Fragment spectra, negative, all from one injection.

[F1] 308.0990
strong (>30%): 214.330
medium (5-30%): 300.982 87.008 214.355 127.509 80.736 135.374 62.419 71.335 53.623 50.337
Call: The ion is C11H18NO9-. Some main peaks are unassigned, so the spectrum may be mixed. It comes off at 184 s. Collision energy 40.

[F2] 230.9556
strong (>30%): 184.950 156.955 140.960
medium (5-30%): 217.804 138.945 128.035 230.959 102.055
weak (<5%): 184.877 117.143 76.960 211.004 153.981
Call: Likely inorganic or metal-containing ion. It comes off at 185 s. Collision energy 40.

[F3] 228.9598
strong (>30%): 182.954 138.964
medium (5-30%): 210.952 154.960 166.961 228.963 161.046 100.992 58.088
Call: Likely inorganic or metal-containing ion. It comes off at 185 s. Collision energy 40.

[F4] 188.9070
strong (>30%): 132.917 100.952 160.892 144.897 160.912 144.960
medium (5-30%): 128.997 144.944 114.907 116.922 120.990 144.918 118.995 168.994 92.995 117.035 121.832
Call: Likely inorganic or metal-containing ion. The spectrum may be mixed. It comes off at 185 s. Collision energy 40.

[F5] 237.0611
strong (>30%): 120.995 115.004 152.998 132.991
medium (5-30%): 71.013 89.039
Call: Tentative composition C8H13O8-. Another ion of the same compound would help confirm this. The spectrum may be mixed. It comes off at 185 s. Collision energy 40.

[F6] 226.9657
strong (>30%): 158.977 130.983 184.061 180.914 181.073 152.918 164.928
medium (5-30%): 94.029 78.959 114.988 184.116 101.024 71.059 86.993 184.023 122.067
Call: Likely inorganic or metal-containing ion. A better scan would help confirm this. The spectrum may be mixed. It comes off at 186 s. Collision energy 40.

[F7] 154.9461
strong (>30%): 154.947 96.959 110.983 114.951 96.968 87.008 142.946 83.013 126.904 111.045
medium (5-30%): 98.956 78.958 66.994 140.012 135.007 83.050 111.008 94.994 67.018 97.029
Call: No confident match or formula. The spectrum may be mixed. It comes off at 186 s. Collision energy 40.

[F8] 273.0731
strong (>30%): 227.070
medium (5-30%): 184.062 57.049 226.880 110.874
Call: Tentative composition C10H13N2O7-. It comes off at 187 s. Collision energy 40.

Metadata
Species: Triticum aestivum
Acquired on: Thermo Q Exactive HF-X Orbitrap
Preparation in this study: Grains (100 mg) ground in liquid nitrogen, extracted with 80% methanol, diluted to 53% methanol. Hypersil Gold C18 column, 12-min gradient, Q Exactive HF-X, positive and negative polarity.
Method: negative polarity, C18
Extract: 80% methanol
Material: grain
Strain: Zhoumai 22
Run details: cultivar: ZM22
Data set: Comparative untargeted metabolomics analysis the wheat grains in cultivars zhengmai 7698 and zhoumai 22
